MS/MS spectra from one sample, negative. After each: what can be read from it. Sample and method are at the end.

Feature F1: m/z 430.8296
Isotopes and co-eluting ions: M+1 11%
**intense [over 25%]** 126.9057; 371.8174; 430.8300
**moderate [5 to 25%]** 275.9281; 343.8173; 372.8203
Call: Likely inorganic or metal-containing ion. Elutes at 4.9 min.

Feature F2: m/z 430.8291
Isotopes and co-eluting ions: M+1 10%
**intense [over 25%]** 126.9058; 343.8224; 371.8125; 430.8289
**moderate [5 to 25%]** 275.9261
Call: Likely inorganic or metal-containing ion. Elutes at 4.9 min.

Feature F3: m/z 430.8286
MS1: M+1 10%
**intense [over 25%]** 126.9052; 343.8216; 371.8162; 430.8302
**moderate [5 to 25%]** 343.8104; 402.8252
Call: Likely inorganic or metal-containing ion. Elutes at 5.0 min.

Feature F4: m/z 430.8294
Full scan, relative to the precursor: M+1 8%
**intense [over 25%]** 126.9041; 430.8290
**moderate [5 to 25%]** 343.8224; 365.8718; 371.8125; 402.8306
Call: Likely inorganic or metal-containing ion. Elutes at 5.0 min.

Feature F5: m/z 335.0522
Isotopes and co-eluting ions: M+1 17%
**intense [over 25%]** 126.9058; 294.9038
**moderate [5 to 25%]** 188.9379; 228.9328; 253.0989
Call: Likely inorganic or metal-containing ion. Elutes at 5.1 min.

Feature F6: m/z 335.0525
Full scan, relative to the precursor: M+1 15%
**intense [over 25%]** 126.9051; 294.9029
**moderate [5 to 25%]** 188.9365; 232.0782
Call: Likely inorganic or metal-containing ion. Elutes at 5.2 min.

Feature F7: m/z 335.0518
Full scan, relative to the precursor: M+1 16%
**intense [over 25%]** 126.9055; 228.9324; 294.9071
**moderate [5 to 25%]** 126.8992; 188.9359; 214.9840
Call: Likely inorganic or metal-containing ion. This scan alone may not settle the call. Elutes at 5.2 min.

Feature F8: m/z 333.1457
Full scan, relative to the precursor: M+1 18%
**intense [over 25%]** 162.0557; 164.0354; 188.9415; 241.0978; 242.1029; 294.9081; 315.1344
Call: Best ion formula, uncertain: C17H21N2O5-. Elutes at 5.2 min.
Peak formulas, by exact mass: 162.0557: C9H8NO2-; 164.0354: C8H6NO3-; 241.0978: C14H13N2O2- (C3H8O3 lost); 315.1344: C17H19N2O4- (H2O lost)

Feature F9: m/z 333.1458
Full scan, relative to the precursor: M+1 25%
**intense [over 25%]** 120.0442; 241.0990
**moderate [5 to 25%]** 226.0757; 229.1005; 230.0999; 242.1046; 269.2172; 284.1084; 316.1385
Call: Best ion formula, uncertain: C17H21N2O5-. This scan alone may not settle the call. Elutes at 5.3 min.

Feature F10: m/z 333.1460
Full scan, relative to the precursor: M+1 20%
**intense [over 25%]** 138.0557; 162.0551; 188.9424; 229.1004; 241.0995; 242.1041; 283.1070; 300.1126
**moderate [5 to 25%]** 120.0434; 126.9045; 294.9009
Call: Best ion formula, uncertain: C17H21N2O5-. This scan alone may not settle the call. Elutes at 5.3 min.

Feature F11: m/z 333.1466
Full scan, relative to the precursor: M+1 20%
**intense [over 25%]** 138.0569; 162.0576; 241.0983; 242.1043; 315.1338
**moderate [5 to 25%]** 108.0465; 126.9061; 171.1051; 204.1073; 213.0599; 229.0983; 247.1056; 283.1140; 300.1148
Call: Best ion formula, uncertain: C17H21N2O5-. This scan alone may not settle the call. Elutes at 5.3 min.
Peak formulas, by exact mass: 108.0465: C6H6NO-; 138.0569: C7H8NO2-; 171.1051: C12H13N-•; 229.0983: C13H13N2O2-; 241.0983: C14H13N2O2- (C3H8O3 lost); 242.1043: C11H16NO5- (C6H5N lost)

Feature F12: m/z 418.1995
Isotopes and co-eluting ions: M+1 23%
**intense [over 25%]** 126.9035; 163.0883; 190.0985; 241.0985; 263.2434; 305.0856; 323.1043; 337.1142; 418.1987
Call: Likely formula C22H25N7O2 ([M-H]-, ion C22H24N7O2-). This scan alone may not settle the call. Elutes at 5.3 min.
Chance of each structure for C22H25N7O2 [M-H]-: Cn1cc(-c2[nH]c3cc(NC(=O)C(N)C4CCCCC4)cc4c3c2C=NNC4=O)cn1, p=28%; not listed, p=72%
Peak formulas, by exact mass: 163.0883: C9H11N2O-; 190.0985: C10H12N3O-; 241.0985: C14H13N2O2-; 323.1043: C19H11N6- (C3H13NO2 lost); 418.1987: C22H24N7O2- precursor

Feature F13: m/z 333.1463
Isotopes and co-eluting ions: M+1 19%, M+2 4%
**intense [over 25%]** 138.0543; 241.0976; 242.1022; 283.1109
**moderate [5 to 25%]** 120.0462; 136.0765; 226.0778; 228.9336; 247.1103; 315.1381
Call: Best ion formula, uncertain: C17H21N2O5-. This scan alone may not settle the call. Elutes at 5.3 min.
Peak formulas, by exact mass: 120.0462: C7H6NO-; 136.0765: C8H10NO-; 241.0976: C14H13N2O2- (C3H8O3 lost)

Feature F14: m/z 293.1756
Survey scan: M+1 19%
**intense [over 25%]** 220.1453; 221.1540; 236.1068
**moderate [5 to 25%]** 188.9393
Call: Ion formula C17H25O4-; adduct and structure open. This scan alone may not settle the call. Elutes at 5.4 min.

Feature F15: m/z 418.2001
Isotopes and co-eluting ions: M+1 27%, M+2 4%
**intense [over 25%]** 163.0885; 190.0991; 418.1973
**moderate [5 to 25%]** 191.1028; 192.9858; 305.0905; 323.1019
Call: Likely formula C22H25N7O2 ([M-H]-, ion C22H24N7O2-). This scan alone may not settle the call. Elutes at 5.4 min.
Chance of each structure for C22H25N7O2 [M-H]-: Cn1cc(-c2[nH]c3cc(NC(=O)C(N)C4CCCCC4)cc4c3c2C=NNC4=O)cn1, p=28%; not listed, p=72%
Peak formulas, by exact mass: 163.0885: C9H11N2O-; 190.0991: C10H12N3O-; 418.1973: C22H24N7O2- precursor

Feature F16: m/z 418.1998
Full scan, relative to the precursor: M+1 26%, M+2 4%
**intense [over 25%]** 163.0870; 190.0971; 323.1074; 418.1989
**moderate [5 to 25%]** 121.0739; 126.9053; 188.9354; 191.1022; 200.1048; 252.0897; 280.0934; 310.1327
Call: Best ion formula, uncertain: C22H24N7O2-. This scan alone may not settle the call. Elutes at 5.4 min.
Chance of each structure for C22H25N7O2 [M-H]-: Cn1cc(-c2[nH]c3cc(NC(=O)C(N)C4CCCCC4)cc4c3c2C=NNC4=O)cn1, p=24%; Cc1n[nH]c(C)c1Cc1c(C(=O)N2CCC(c3ccnc4ccnn34)CC2)noc1C, p=3%; not listed, p=73%
Peak formulas, by exact mass: 163.0870: C9H11N2O-; 190.0971: C8H10N6-•; 252.0897: C13H10N5O-; 418.1989: C22H24N7O2- precursor

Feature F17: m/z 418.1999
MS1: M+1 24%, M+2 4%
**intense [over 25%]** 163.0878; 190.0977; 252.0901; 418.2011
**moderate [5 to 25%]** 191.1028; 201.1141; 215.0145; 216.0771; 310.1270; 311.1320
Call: Likely formula C22H25N7O2 ([M-H]-, ion C22H24N7O2-). Elutes at 5.4 min.
Peak formulas, by exact mass: 163.0878: C9H11N2O-; 201.1141: C11H13N4-; 216.0771: C11H10N3O2-; 252.0901: C13H10N5O-; 418.2011: C22H24N7O2- precursor

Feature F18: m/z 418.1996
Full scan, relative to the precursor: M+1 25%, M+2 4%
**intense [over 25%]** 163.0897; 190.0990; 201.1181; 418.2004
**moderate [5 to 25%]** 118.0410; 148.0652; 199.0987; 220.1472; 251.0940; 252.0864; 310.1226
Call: Best ion formula, uncertain: C22H24N7O2-. This scan alone may not settle the call. Elutes at 5.5 min.
Chance of each structure for C22H25N7O2 [M-H]-: Cn1cc(-c2[nH]c3cc(NC(=O)C(N)C4CCCCC4)cc4c3c2C=NNC4=O)cn1, p=24%; Cc1n[nH]c(C)c1Cc1c(C(=O)N2CCC(c3ccnc4ccnn34)CC2)noc1C, p=3%; not listed, p=73%
Peak formulas, by exact mass: 118.0410: C6H4N3-; 148.0652: C8H8N2O-•; 190.0990: C10H12N3O-; 199.0987: C11H11N4-; 220.1472: C14H20O2-•; 251.0940: C14H11N4O-; 310.1226: C20H14N4-•; 418.2004: C22H24N7O2- precursor

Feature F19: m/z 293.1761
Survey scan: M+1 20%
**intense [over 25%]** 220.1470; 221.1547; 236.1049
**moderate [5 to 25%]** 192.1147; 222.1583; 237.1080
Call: [M-H]- of C17H26O4; a weak lead is CC(C)(C)C1=CC(O)(CCC(=O)O)C=C(C(C)(C)C)C1=O or something close to it. Elutes at 5.5 min.
Chance of each structure for C17H26O4 [M-H]-: CC(C)(C)C1=CC(O)(CCC(=O)O)C=C(C(C)(C)C)C1=O, p=44%; 2-(3,5-ditert-butyl-4-hydroxyphenoxy)propanoic acid, CC(Oc1cc(C(C)(C)C)c(O)c(C(C)(C)C)c1)C(=O)O, p=10%; not listed, p=46%
Peak formulas, by exact mass: 220.1470: C14H20O2-•; 221.1547: C14H21O2- (C3H4O2 lost); 236.1049: C13H16O4-•

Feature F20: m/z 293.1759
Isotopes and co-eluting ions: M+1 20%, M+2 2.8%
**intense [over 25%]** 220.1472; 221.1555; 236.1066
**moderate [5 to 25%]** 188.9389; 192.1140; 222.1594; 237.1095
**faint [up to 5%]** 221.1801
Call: [M-H]- of C17H26O4; a weak lead is CC(C)(C)C1=CC(O)(CCC(=O)O)C=C(C(C)(C)C)C1=O or something close to it. Elutes at 5.5 min.
Chance of each structure for C17H26O4 [M-H]-: CC(C)(C)C1=CC(O)(CCC(=O)O)C=C(C(C)(C)C)C1=O, p=44%; 2-(3,5-ditert-butyl-4-hydroxyphenoxy)propanoic acid, CC(Oc1cc(C(C)(C)C)c(O)c(C(C)(C)C)c1)C(=O)O, p=10%; not listed, p=46%
Peak formulas, by exact mass: 220.1472: C14H20O2-•; 221.1555: C14H21O2- (C3H4O2 lost)

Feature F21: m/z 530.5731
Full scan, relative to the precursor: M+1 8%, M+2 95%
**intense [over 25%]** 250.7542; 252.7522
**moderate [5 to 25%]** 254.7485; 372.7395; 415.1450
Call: Likely inorganic or metal-containing ion. Elutes at 5.7 min.

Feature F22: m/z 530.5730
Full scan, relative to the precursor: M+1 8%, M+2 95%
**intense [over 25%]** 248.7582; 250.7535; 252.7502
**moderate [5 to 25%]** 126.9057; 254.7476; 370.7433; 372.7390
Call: Likely inorganic or metal-containing ion. Elutes at 5.7 min.

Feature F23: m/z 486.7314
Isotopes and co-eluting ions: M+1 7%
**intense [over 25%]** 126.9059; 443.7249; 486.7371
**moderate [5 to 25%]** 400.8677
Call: Likely inorganic or metal-containing ion. Elutes at 6.0 min.

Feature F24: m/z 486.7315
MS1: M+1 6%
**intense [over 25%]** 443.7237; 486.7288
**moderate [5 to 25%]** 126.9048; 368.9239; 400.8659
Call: Likely inorganic or metal-containing ion. This scan alone may not settle the call. Elutes at 6.0 min.

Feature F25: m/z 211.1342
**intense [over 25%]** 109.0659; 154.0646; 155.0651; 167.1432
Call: Ion formula C12H19O3-; adduct and structure open. This scan alone may not settle the call. Elutes at 6.7 min.
Peak formulas, by exact mass: 109.0659: C7H9O-; 154.0646: C8H10O3-•; 167.1432: C11H19O- (CO2 lost)

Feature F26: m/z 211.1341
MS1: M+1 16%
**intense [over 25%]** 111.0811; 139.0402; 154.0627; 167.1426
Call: Likely formula C12H20O3 ([M-H]-, ion C12H19O3-). This scan alone may not settle the call. Elutes at 6.8 min.
Chance of each structure for C12H20O3 [M-H]-: CC1CCC2(O)C1CCC(C)C2C(=O)O, p=7%; not listed, p=93%
Peak formulas, by exact mass: 111.0811: C7H11O-; 139.0402: C7H7O3- (C5H12 lost); 154.0627: C8H10O3-•

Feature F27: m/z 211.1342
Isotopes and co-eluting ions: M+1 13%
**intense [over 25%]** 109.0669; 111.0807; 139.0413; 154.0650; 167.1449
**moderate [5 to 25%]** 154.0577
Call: Likely formula C12H20O3 ([M-H]-, ion C12H19O3-). This scan alone may not settle the call. Elutes at 6.8 min.
Peak formulas, by exact mass: 109.0669: C7H9O-; 111.0807: C7H11O-; 167.1449: C11H19O- (CO2 lost)

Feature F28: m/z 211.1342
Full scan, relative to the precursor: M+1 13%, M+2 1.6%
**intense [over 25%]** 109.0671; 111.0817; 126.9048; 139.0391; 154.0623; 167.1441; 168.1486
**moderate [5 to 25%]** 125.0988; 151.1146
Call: Ion formula C12H19O3-; adduct and structure open. This scan alone may not settle the call. Elutes at 6.8 min.

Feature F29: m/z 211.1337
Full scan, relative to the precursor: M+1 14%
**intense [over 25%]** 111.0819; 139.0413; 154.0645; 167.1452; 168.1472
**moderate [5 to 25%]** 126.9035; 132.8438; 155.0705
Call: Likely formula C12H20O3 ([M-H]-, ion C12H19O3-). This scan alone may not settle the call. Elutes at 6.9 min.
Peak formulas, by exact mass: 111.0819: C7H11O-; 154.0645: C8H10O3-•; 155.0705: C8H11O3- (C4H8 lost); 167.1452: C11H19O- (CO2 lost)

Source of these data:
Organism or sample type: Asparagopsis taxiformis
Mass spectrometer: Bruker timsTOF
Preparation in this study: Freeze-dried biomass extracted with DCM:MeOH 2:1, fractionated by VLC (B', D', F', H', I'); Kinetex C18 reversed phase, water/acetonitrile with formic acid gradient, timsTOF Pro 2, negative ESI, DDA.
Material: gametophyte thalli
Sampling year: 2022
Time: Fall
Run details: fractiontype: D'
Project: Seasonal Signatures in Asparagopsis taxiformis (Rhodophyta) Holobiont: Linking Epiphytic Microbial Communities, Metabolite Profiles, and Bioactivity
